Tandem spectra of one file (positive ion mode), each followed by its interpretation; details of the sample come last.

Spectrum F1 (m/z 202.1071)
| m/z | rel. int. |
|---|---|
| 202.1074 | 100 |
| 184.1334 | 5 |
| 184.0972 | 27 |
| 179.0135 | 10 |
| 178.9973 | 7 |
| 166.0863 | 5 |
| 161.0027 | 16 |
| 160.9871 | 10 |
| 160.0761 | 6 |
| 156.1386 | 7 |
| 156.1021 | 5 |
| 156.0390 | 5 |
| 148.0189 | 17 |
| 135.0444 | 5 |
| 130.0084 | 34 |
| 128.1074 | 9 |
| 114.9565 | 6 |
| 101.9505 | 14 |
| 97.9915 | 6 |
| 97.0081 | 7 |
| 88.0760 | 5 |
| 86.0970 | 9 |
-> Tentative composition C9H16NO4+. RT 10.9 min.

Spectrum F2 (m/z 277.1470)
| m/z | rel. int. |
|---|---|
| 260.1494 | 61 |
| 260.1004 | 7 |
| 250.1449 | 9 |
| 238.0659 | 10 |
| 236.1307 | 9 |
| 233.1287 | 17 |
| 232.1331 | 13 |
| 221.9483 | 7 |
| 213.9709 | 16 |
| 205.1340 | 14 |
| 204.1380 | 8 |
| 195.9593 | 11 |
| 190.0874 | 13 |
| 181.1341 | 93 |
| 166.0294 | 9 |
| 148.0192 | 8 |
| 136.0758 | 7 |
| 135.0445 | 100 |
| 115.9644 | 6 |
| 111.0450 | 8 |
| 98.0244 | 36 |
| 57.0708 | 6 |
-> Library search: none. No confident formula. RT 10.9 min.

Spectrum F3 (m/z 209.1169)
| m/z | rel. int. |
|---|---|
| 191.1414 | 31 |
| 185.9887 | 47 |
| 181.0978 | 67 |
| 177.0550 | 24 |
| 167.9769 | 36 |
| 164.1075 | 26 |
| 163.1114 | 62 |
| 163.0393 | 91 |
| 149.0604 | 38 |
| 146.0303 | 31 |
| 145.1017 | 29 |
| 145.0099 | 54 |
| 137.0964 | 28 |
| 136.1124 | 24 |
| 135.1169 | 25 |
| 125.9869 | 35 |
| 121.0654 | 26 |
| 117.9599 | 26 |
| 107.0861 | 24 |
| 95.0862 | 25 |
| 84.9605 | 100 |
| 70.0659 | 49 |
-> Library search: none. No confident formula. Neutral losses: CH2O2 to 163.1114, CH2O2 + H2O to 145.1017, C2H2O3 to 135.1169. Low-mass fragments fit 164.1075 C10H14NO+, 145.1017 C11H13+, 137.0964 C9H13O+, 136.1124 C9H14N+, 135.1169 C10H15+, 121.0654 C8H9O+, 107.0861 C8H11+, 95.0862 C7H11+, 70.0659 C4H8N+. RT 10.9 min.

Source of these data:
Source given for the study: cereal vinegar sediment (food)
Acquired on: Q Exactive HF-X
Sample metadata: extract: 80% methanol; material: cereal vinegar sediment; method: positive mode, HSS T3, Q Exactive HF-X
Study: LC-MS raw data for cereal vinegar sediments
